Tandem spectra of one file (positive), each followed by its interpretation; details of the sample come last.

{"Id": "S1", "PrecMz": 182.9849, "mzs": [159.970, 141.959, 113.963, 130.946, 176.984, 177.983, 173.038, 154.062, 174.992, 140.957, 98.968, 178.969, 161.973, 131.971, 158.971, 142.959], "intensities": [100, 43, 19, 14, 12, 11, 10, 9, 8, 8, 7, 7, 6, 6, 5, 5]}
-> Reads as inorganic or metal-containing ion. Estimated probability 0.80. Elutes at 104 s.

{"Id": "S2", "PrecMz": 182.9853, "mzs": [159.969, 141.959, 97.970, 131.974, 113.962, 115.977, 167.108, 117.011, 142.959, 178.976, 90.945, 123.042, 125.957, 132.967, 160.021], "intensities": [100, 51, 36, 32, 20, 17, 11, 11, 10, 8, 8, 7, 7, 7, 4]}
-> Reads as inorganic or metal-containing ion. Estimated probability 0.80. Elutes at 107 s.

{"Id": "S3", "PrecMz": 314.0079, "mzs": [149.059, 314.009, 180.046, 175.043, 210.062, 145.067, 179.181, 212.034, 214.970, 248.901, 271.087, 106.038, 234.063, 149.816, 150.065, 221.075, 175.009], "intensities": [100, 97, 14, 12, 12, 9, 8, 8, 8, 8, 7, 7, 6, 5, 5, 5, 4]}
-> Tentative composition C8H10ClN5NaO3S+. Another ion of the same compound would help confirm this. Elutes at 111 s.

{"Id": "S4", "PrecMz": 292.0266, "mzs": [211.065, 181.056, 131.967, 292.028, 210.053, 180.046, 183.042, 125.014, 271.081, 213.014, 262.028, 280.082, 191.036, 107.033, 151.086, 182.060, 230.136, 257.068, 133.966, 246.009, 152.017, 133.050, 159.117, 154.041, 212.064, 218.085, 245.140, 272.090], "intensities": [100, 44, 41, 27, 21, 14, 10, 9, 8, 7, 7, 7, 7, 6, 6, 6, 6, 5, 5, 5, 5, 5, 5, 4, 4, 4, 4, 3], "assignment": ["C8H11N4OS+ (loss of ClNO2)", "", "C4H3ClNS+", "C8H11ClN5O3S+ (precursor)", "C8H9ClN5+ (loss of H2O3S)", "", "C7H8ClN4+", "", "", "", "", "", "", "", "", "", "", "", "", "", "", "C6H5N4+", "", "", "", "", "", ""]}
-> Tentatively Thiamethoxam, CN1COCN(Cc2cnc(Cl)s2)C1=N[N+](=O)[O-] or a related isomer (C8H10ClN5O3S, [M+H]+). Estimated probability 0.70. Elutes at 112 s.
Candidates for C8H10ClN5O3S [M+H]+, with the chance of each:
  Thiamethoxam, CN1COCN(Cc2cnc(Cl)s2)C1=N[N+](=O)[O-] (0.45)
  something else (0.55)

{"Id": "S5", "PrecMz": 414.1975, "mzs": [149.117, 127.042, 414.196, 85.028, 105.018, 335.937, 388.820, 280.112, 165.071, 208.069, 109.031, 159.027, 381.234, 395.168, 397.130, 340.094, 213.024, 270.025, 365.084, 396.187, 145.048, 370.881, 374.078, 389.901, 91.040, 349.234, 396.959, 331.216], "intensities": [100, 22, 15, 11, 10, 7, 7, 7, 7, 6, 6, 6, 6, 6, 6, 6, 5, 5, 5, 5, 5, 5, 5, 5, 5, 5, 5, 5], "assignment": ["C7H17O3+", "", "C16H32NO11+ (precursor)", "C4H5O2+", "C3H5O4+", "", "", "", "", "", "", "C6H7O5+", "", "", "", "", "C5H9O9+", "", "", "C16H30NO10+ (loss of H2O)", "C6H9O4+", "", "", "", "", "", "", ""]}
-> Tentative composition C16H32NO11+. This spectrum alone may not be enough to confirm it. Estimated probability 0.59. Elutes at 114 s.

{"Id": "S6", "PrecMz": 315.1224, "mzs": [149.059, 277.039, 150.060, 185.016, 287.075, 151.039, 85.100, 123.079, 227.031, 223.070, 258.947, 191.031, 191.129, 168.019, 234.992, 253.898, 311.075], "intensities": [100, 15, 9, 9, 8, 7, 7, 7, 7, 6, 6, 5, 5, 5, 5, 5, 5], "assignment": ["C9H9O2+", "", "", "", "", "C8H7O3+", "C6H13+", "", "", "", "", "", "", "", "", "", ""]}
-> Likely formula C18H18O5 ([M+H]+, ion C18H19O5+). A better scan would help confirm this. Estimated probability 0.77. Elutes at 115 s.
Candidates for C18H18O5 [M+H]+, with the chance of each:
  Diethylene glycol dibenzoate, O=C(OCCOCCOC(=O)c1ccccc1)c1ccccc1 (0.22)
  something else (0.78)

{"Id": "S7", "PrecMz": 315.1217, "mzs": [149.060, 105.027, 105.011, 198.093, 226.063, 149.038, 238.079, 212.062, 96.996, 150.061, 207.146, 184.969, 235.055, 158.993, 215.059, 284.920, 274.865, 299.258, 263.093], "intensities": [100, 17, 11, 11, 11, 10, 10, 9, 9, 8, 8, 7, 5, 5, 5, 5, 5, 5, 3], "assignment": ["C9H9O2+", "", "", "", "", "", "", "", "", "", "", "", "", "", "", "", "", "", ""]}
-> Likely formula C18H18O5 ([M+H]+, ion C18H19O5+). A better scan would help confirm this. Estimated probability 0.77. Elutes at 116 s.
Candidates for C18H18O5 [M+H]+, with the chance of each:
  Diethylene glycol dibenzoate, O=C(OCCOCCOC(=O)c1ccccc1)c1ccccc1 (0.22)
  something else (0.78)

{"Id": "S8", "PrecMz": 252.0874, "mzs": [206.081, 120.080, 252.084, 234.076, 207.083, 146.060, 188.071, 166.086, 192.067, 147.061, 189.074, 121.084, 180.055, 212.938, 119.071, 121.050, 151.071, 206.000, 120.057, 206.224], "intensities": [100, 35, 26, 17, 13, 9, 7, 7, 3, 3, 3, 3, 3, 3, 2, 2, 2, 2, 2, 2], "assignment": ["C11H12NO3+ (loss of CH2O2)", "C8H10N+ phenylalanine immonium", "C12H14NO5+ (precursor)", "C12H12NO4+ (loss of H2O)", "", "C9H8NO+", "C11H10NO2+ (loss of CH2O2 + H2O)", "C9H12NO2+ (loss of C3H2O3)", "", "", "", "", "", "", "", "", "", "", "", ""]}
-> [M+H]+ of C12H13NO5, probably n-carboxyacetyl-d-phenylalanine, O=C(O)CC(=O)NC(Cc1ccccc1)C(=O)O. Estimated probability 0.72. Elutes at 119 s.
Candidates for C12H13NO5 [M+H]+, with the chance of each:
  n-carboxyacetyl-d-phenylalanine, O=C(O)CC(=O)NC(Cc1ccccc1)C(=O)O (0.72)
  something else (0.28)

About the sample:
Sample origin: Citrus sinensis
Instrument: maXis 4G
Preparation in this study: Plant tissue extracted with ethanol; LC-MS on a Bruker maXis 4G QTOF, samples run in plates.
Run details: hlb disease rating: 1; health: Non-Survivor; material: Roots; strain: Ruby Red; genotype: rootstock: 897 (Cleo x Flying Dragon Trifoliate)
Study: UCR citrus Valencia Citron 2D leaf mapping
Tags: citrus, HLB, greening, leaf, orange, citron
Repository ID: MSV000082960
